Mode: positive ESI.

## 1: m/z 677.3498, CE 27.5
677.3502	100	C34H54NaO12+ precursor
465.2100	7	C22H34NaO9+
453.2069	8
261.2219	5	C18H29O+
243.0849	3	C9H16NaO6+
149.1324	4	C11H17+
121.1016	3	C9H13+
107.0858	5	C8H11+
105.0702	4	C8H9+
97.0288	3	C5H5O2+
95.0862	6	C7H11+
95.0496	3	C6H7O+
93.0706	8	C7H9+
91.0548	5	C7H7+
91.0397	3	C3H7O3+
85.0291	5	C4H5O2+
83.0860	2	C6H11+
81.0706	11	C6H9+
79.0549	8	C6H7+
69.0343	4	C4H5O+
67.0551	9	C5H7+
61.0293	6	C2H5O2+
ID: Best ion formula, uncertain: C34H54NaO12+. (p = 0.63).

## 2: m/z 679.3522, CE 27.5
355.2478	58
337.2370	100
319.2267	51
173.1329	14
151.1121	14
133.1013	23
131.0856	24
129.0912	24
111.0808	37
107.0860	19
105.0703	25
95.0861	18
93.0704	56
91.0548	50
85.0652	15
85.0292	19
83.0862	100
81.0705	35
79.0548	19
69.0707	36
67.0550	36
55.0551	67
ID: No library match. No formula scored well. Precursor loses C12H20O10 to 355.2478. By mass alone: 173.1329 C13H17+, 151.1121 C10H15O+, 133.1013 C10H13+, 131.0856 C10H11+, 129.0912 C7H13O2+, 111.0808 C7H11O+, 107.0860 C8H11+, 105.0703 C8H9+, 95.0861 C7H11+, 93.0704 C7H9+, 91.0548 C7H7+, 85.0652 C5H9O+, 81.0705 C6H9+, 79.0548 C6H7+. Commonly read as 91.0548 (benzyl or tropylium), though other structures fit.

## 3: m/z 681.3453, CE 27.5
681.3453	100	C33H54NaO13+ precursor
469.2037	8	C21H34NaO10+
453.2102	10	C21H34NaO9+
243.0856	2	C11H15O6+
149.1324	2	C11H17+
121.1015	2	C9H13+
107.0860	2	C8H11+
105.0702	2	C8H9+
101.0239	2	C4H5O3+
97.0289	4	C5H5O2+
93.0704	4	C7H9+
91.0548	2	C7H7+
91.0397	3	C3H7O3+
85.0290	5	C4H5O2+
81.0705	5	C6H9+
81.0343	3	C5H5O+
79.0550	3	C6H7+
73.0292	3	C3H5O2+
69.0343	2	C4H5O+
67.0551	4	C5H7+
61.0293	4	C2H5O2+
57.0343	2	C3H5O+
ID: C33H54NaO13+; most likely C33H54O13 as [M+Na]+. No structure assigned. (p = 0.79).

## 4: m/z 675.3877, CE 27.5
503.3728	100	C31H51O5+
311.2580	24	C19H35O3+
267.1591	29	C15H23O4+
193.1225	19	C12H17O2+
121.1011	8	C9H13+
107.0859	7	C8H11+
105.0699	8	C8H9+
98.9846	41	H4O4P+
97.1018	11	C7H13+
95.0861	10	C7H11+
95.0496	11	C6H7O+
93.0703	14	C7H9+
91.0549	11	C7H7+
83.0862	22	C6H11+
81.0705	19	C6H9+
81.0342	36	C5H5O+
79.0548	11	C6H7+
69.0706	22	C5H9+
67.0551	16	C5H7+
57.0706	7	C4H9+
55.0551	22	C4H7+
55.0187	8	C3H3O+
ID: Best ion formula, uncertain: C34H60O11P+.

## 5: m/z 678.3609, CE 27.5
678.3615	5	C32H57NO12P+ precursor
184.0733	100	C5H15NO4P+
125.0000	22	C2H6O4P+
104.1074	3
98.9846	3
86.0970	32	C5H12N+
71.0737	3
60.0816	7	C3H10N+
ID: Best ion formula, uncertain: C32H57NO12P+. (p = 0.66).

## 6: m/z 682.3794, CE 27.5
646.3536	5
562.3363	4	C31H48NO8+
544.3267	5	C31H46NO7+
520.3269	100	C29H46NO7+
502.3163	13	C29H44NO6+
428.2797	17	C26H38NO4+
410.2691	5	C26H36NO3+
290.1754	5	C17H24NO3+
276.1963	6	C17H26NO2+
138.0913	11	C8H12NO+
108.0814	5	C7H10N+
97.1016	5	C7H13+
97.0288	5	C5H5O2+
93.0704	4	C7H9+
91.0548	4	C7H7+
91.0394	4	C3H7O3+
85.0290	7	C4H5O2+
81.0705	6	C6H9+
79.0549	8	C6H7+
67.0550	8	C5H7+
61.0293	9	C2H5O2+
55.0551	7	C4H7+
ID: Best ion formula, uncertain: C35H56NO12+. (p = 0.78).

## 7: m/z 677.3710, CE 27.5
677.3712	100	C31H58NaO14+ precursor
515.3184	18	C25H48NaO9+
421.1317	1	C15H26NaO12+
365.1069	3	C12H22NaO11+
256.2646	3
227.2013	3	C14H27O2+
203.0529	1	C6H12NaO6+
193.0503	1	C10H9O4+
149.0241	1	C8H5O3+
105.0702	1	C8H9+
95.0861	2	C7H11+
95.0495	1	C6H7O+
93.0704	2	C7H9+
91.0548	1	C7H7+
81.0705	1	C6H9+
81.0340	2	C5H5O+
79.0549	2	C6H7+
69.0706	1	C5H9+
69.0344	1	C4H5O+
67.0549	2	C5H7+
57.0707	1	C4H9+
55.0549	1	C4H7+
ID: Best ion formula, uncertain: C31H58NaO14+. (p = 0.57).

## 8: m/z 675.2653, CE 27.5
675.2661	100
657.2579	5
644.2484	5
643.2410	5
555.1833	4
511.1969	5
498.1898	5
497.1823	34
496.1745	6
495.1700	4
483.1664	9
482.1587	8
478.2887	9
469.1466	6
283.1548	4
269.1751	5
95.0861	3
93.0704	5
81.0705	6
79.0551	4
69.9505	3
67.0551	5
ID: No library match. No formula scored well. Precursor loses CH4O to 643.2410. By mass alone: 95.0861 C7H11+, 93.0704 C7H9+.

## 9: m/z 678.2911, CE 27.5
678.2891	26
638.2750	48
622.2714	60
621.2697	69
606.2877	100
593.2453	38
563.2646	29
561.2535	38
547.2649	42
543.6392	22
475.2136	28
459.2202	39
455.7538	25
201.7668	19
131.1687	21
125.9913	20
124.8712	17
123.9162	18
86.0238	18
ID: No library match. No formula scored well. Precursor loses C8H13NO5 to 475.2136. By mass alone: 86.0238 C3H4NO2+.

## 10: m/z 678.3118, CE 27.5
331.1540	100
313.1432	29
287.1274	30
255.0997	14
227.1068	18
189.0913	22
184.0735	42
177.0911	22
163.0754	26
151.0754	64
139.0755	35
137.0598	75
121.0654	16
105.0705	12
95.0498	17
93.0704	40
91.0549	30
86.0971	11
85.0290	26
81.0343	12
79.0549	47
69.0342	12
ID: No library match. No formula scored well. By mass alone: 139.0755 C8H11O2+, 121.0654 C8H9O+, 93.0704 C7H9+, 85.0290 C4H5O2+.

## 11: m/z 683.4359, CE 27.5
427.1962	19	C21H31O9+
353.1594	15	C18H25O7+
313.2734	63	C19H37O3+
283.1539	22	C15H23O5+
227.1278	54	C12H19O4+
191.1068	29	C12H15O2+
181.1224	26	C11H17O2+
163.1117	25	C11H15O+
153.1274	24	C10H17O+
127.0390	23	C6H7O3+
111.0443	33	C6H7O2+
109.0288	33	C6H5O2+
97.0288	30	C5H5O2+
95.0859	25	C7H11+
93.0704	19	C7H9+
83.0499	26	C5H7O+
81.0705	26	C6H9+
81.0341	100	C5H5O+
71.0863	23	C5H11+
69.0343	16	C4H5O+
67.0551	31	C5H7+
57.0707	33	C4H9+
ID: Best ion formula, uncertain: C37H63O11+. (p = 0.78).

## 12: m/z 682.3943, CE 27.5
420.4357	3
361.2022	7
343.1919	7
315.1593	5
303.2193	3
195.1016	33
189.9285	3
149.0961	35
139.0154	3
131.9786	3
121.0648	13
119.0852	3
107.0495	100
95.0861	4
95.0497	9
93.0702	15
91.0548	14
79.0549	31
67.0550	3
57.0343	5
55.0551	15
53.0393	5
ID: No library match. No formula scored well. By mass alone: 149.0961 C10H13O+, 121.0648 C8H9O+, 107.0495 C7H7O+, 95.0497 C6H7O+, 93.0702 C7H9+, 91.0548 C7H7+.

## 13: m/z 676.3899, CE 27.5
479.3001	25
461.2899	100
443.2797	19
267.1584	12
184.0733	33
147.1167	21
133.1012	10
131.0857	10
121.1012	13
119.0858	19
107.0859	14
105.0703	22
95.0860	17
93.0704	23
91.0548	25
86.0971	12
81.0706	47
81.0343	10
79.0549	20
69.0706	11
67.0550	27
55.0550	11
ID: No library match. No formula scored well. By mass alone: 147.1167 C11H15+, 133.1012 C10H13+, 131.0857 C10H11+, 121.1012 C9H13+, 119.0858 C9H11+, 107.0859 C8H11+, 105.0703 C8H9+, 95.0860 C7H11+, 93.0704 C7H9+, 91.0548 C7H7+. Commonly read as 91.0548 (benzyl or tropylium), though other structures fit.

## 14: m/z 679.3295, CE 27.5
679.3292	100	C33H52NaO13+ precursor
482.2827	6
467.1886	6	C21H32NaO10+
453.2093	7	C21H34NaO9+
254.1470	7
253.1433	10	C14H21O4+
243.0839	4	C9H16NaO6+
211.1327	4	C12H19O3+
133.1013	6	C10H13+
109.1014	5	C8H13+
107.0858	5	C8H11+
105.0701	4	C8H9+
97.0290	3	C5H5O2+
93.0705	5	C7H9+
91.0548	6	C7H7+
85.0291	5	C4H5O2+
81.0705	7	C6H9+
81.0341	7	C5H5O+
79.0550	5	C6H7+
73.0292	4	C3H5O2+
67.0551	7	C5H7+
61.0293	3	C2H5O2+
ID: Best ion formula, uncertain: C33H52NaO13+. (p = 0.56).

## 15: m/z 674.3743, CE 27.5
477.2849	92	C27H41O7+
459.2742	100
385.2375	37
367.2263	14	C24H31O3+
163.1119	11	C11H15O+
133.1013	16	C10H13+
131.0857	14	C10H11+
117.0701	10	C9H9+
109.1016	15	C8H13+
107.0860	23	C8H11+
105.0702	20	C8H9+
97.1016	15	C7H13+
95.0861	13	C7H11+
95.0497	17	C6H7O+
93.0704	27	C7H9+
91.0548	25	C7H7+
83.0863	16	C6H11+
81.0706	35	C6H9+
81.0342	12	C5H5O+
79.0549	32	C6H7+
67.0550	34	C5H7+
55.0551	20	C4H7+
ID: C33H56NO13+; most likely C33H52O13 as [M+NH4]+. No structure assigned. (p = 0.75).

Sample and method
Species named by the depositors: Triadica sebifera
Mass spectrometer: Q Exactive
Data set: Reference metabolome of Triadica sebifera, several tissues, redundant spectra removed
